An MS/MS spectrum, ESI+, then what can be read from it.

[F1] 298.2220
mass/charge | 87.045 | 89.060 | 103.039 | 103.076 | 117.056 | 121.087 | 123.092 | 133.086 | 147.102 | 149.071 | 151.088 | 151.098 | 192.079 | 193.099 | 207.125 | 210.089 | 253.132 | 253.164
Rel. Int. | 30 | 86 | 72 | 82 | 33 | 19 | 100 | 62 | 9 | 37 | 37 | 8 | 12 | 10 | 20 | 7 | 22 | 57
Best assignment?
Tentative composition C13H32NO6+. A better scan would help confirm this. Confidence 0.72. Observed at 110 s.
Fragment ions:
- 87.045: C4H7O2+
- 89.060: C4H9O2+
- 103.039: C4H7O3+
- 103.076: C5H11O2+
- 117.056: C5H9O3+
- 121.087: C5H13O3+
- 133.086: C6H13O3+
- 147.102: C7H15O3+
- 151.098: C6H15O4+
- 253.164: C11H25O6+ loss of C2H7N

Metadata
Species: Homo sapiens
Instrument: Q Exactive
Study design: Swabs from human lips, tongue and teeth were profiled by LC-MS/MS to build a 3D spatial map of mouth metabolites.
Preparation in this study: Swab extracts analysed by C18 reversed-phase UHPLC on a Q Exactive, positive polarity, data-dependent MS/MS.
Material: mouth swab
Method: C18 RP-UHPLC, Q Exactive, positive mode
Study: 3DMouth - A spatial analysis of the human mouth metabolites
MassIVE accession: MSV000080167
